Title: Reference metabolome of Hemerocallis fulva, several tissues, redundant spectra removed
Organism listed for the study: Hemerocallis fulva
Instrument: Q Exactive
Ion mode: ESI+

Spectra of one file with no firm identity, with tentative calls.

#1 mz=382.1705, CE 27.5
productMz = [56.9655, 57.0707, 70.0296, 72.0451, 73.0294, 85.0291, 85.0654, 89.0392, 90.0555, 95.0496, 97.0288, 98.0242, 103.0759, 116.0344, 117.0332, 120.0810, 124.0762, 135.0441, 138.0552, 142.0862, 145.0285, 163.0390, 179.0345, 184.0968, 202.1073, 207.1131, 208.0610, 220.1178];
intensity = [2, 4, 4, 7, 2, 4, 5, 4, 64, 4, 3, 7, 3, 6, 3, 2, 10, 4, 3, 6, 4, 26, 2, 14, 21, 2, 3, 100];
annotation = ["", "", "", "C3H6NO+", "", "C4H5O2+", "C5H9O+", "C7H5+", "C3H8NO2+", "C6H7O+", "", "C4H4NO2+", "", "C4H6NO3+", "", "", "C7H10NO+", "C8H7O2+", "", "C7H12NO2+", "", "C9H7O3+", "", "C9H14NO3+", "C9H16NO4+", "", "", "C9H18NO5+"]
Annotation: [M+H]+ of C15H27NO10; a weak lead is CC(C)(COC1OC(CO)C(O)C(O)C1O)C(O)C(=O)NCCC(=O)O or something close to it. Class: Fatty Acyls.
Structure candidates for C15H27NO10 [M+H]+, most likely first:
CC(C)(COC1OC(CO)C(O)C(O)C1O)C(O)C(=O)NCCC(=O)O 22%
something else 78%

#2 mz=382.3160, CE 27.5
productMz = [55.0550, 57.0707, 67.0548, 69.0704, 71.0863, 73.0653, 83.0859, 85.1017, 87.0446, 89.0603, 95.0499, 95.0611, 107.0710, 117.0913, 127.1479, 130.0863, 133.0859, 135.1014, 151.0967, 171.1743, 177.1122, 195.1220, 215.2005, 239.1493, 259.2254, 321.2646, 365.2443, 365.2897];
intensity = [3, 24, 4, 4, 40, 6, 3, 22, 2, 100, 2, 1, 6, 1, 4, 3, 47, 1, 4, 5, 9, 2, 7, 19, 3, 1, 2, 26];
annotation = ["", "C4H9+", "", "", "C5H11+", "C4H9O+", "", "C6H13+", "", "C4H9O2+", "", "", "C4H11O3+", "", "", "", "C6H13O3+", "", "C6H15O4+", "C11H23O+", "C8H17O4+", "", "", "C10H23O6+", "", "", "", "C19H41O6+ loss of NH3"]
Annotation: [M+NH4]+ of C19H40O6; a weak lead is 3,6,9,12,15-Pentaoxatetracosan-1-ol, CCCCCCCCCOCCOCCOCCOCCOCCO or something close to it. Class: Organooxygen compounds.
Structure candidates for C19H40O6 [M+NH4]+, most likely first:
3,6,9,12,15-Pentaoxatetracosan-1-ol, CCCCCCCCCOCCOCCOCCOCCOCCO 37%
CCC(C)CCCCCOCCOCCOCCOCCOCCO 7%
CCCCCCC(C)COCCOCCOCCOCCOCCO 7%
CCCC(C)CCCCOCCOCCOCCOCCOCCO 5%
CCCCCC(C)CCOCCOCCOCCOCCOCCO 5%
something else 39%

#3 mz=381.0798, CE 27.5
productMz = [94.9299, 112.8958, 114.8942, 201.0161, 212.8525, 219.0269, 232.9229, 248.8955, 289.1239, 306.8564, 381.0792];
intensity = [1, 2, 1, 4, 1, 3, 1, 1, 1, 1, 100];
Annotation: Likely inorganic or metal-containing ion.

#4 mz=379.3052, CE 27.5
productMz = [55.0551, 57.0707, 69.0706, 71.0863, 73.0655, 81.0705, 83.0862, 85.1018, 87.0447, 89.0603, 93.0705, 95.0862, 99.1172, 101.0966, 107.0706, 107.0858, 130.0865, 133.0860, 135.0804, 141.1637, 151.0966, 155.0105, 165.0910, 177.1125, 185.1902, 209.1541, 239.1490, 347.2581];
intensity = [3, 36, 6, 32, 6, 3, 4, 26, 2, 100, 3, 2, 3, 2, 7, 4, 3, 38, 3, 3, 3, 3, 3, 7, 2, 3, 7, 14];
annotation = ["", "C4H9+", "C5H9+", "C5H11+", "C4H9O+", "", "C6H11+", "C6H13+", "", "C4H9O2+", "", "", "", "", "C4H11O3+", "C8H11+", "", "C6H13O3+", "", "", "", "", "", "C8H17O4+", "", "", "C10H23O6+", ""]
Annotation: [M+H]+ of C20H42O6; a weak lead is 2-[2-[2-[2-(2-decoxyethoxy)ethoxy]ethoxy]ethoxy]ethanol, CCCCCCCCCCOCCOCCOCCOCCOCCO or something close to it. Class: Organooxygen compounds.
Structure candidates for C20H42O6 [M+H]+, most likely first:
2-[2-[2-[2-(2-decoxyethoxy)ethoxy]ethoxy]ethoxy]ethanol, CCCCCCCCCCOCCOCCOCCOCCOCCO 61%
CCCCCCC(C)CCOCCOCCOCCOCCOCCO 3%
something else 36%

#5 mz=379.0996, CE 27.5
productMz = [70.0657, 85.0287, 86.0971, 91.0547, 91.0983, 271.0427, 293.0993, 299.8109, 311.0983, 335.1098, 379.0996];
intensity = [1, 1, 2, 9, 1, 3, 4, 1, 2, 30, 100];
annotation = ["", "", "", "C7H7+", "", "C9H12NaO8+", "C13H18NaO6+ loss of C3H2O3", "", "", "C15H20NaO7+ loss of CO2", "C16H20NaO9+ precursor"]
Annotation: [M+Na]+ of C16H20O9; a weak lead is O=C(O)CC(=O)OCC1OC(OCc2ccccc2)C(O)C(O)C1O or something close to it.
Structure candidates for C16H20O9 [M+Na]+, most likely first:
O=C(O)CC(=O)OCC1OC(OCc2ccccc2)C(O)C(O)C1O 64%
Cc1ccc(OC2OC(COC(=O)CC(=O)O)C(O)C(O)C2O)cc1 (in silico) 3%
something else 33%

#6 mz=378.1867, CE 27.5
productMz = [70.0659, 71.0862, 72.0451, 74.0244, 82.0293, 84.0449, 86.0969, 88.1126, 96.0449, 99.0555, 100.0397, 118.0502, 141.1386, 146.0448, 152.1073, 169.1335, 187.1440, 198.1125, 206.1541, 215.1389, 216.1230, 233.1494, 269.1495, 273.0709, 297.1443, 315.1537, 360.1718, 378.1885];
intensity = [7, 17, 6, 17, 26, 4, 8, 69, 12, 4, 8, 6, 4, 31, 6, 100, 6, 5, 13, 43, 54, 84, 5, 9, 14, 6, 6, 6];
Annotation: Tentative formulas, best first: C15H28N3O8+, score 0.52. Assuming C15H28N3O8+: fragment formulas: 297.1443 C14H21N2O5+, 269.1495 C13H21N2O4+, 233.1494 C10H21N2O4+, 216.1230 C10H18NO4+, 215.1389 C10H19N2O3+, 206.1541 C13H20NO+, 198.1125 C10H16NO3+, 187.1440 C9H19N2O2+, 169.1335 C9H17N2O+, 152.1073 C9H14NO+, 146.0448 C5H8NO4+, 118.0502 C4H8NO3+, 100.0397 C4H6NO2+, 99.0555 C4H7N2O+, 96.0449 C5H6NO+, 88.1126 C5H14N+, 86.0969 C5H12N+, 84.0449 C4H6NO+, 82.0293 C4H4NO+, 74.0244 C2H4NO2+, 72.0451 C3H6NO+, 71.0862 C5H11+, 70.0659 C4H8N+.

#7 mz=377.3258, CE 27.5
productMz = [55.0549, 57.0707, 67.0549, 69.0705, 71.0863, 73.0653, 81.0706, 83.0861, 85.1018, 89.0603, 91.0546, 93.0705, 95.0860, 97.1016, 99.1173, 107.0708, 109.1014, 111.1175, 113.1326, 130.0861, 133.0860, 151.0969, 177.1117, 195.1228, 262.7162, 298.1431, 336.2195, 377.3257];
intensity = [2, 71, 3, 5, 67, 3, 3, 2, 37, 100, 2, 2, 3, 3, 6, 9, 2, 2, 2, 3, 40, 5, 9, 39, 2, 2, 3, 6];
annotation = ["", "C4H9+", "", "C5H9+", "C5H11+", "", "", "", "C6H13+", "", "", "", "", "", "C7H15+", "C4H11O3+", "", "", "", "", "", "C6H15O4+", "", "C8H19O5+", "", "", "", "C21H45O5+ precursor"]
Annotation: [M+H]+ of C21H44O5; a weak lead is 2-[2-[2-(2-tridecoxyethoxy)ethoxy]ethoxy]ethanol, CCCCCCCCCCCCCOCCOCCOCCOCCO or something close to it. Class: Organooxygen compounds.
Structure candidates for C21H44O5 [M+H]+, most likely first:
2-[2-[2-(2-tridecoxyethoxy)ethoxy]ethoxy]ethanol, CCCCCCCCCCCCCOCCOCCOCCOCCO 58%
something else 42%

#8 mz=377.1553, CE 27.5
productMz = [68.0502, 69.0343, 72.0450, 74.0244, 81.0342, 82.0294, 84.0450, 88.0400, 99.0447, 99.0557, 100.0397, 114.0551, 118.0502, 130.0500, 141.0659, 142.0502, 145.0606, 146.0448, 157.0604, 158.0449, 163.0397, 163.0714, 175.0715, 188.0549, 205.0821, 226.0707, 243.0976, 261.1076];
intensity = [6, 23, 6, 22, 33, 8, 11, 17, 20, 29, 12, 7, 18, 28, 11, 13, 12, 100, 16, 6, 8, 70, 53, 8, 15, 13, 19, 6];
annotation = ["C4H6N+", "C4H5O+", "C3H6NO+", "C2H4NO2+", "C5H5O+", "C4H4NO+", "C4H6NO+", "C3H6NO2+", "C5H7O2+", "C4H7N2O+", "C4H6NO2+", "C5H8NO2+", "C4H8NO3+", "C5H8NO3+", "C6H9N2O2+", "C6H8NO3+", "C5H9N2O3+", "C5H8NO4+", "C6H9N2O3+", "C6H8NO4+", "C9H7O3+", "C5H11N2O4+", "C6H11N2O4+", "C7H10NO5+", "C7H13N2O5+", "C10H12NO5+", "C10H15N2O5+", "C10H17N2O6+"]
Annotation: Best ion formula, uncertain: C15H25N2O9+. Class: Carboxylic acids and derivatives.
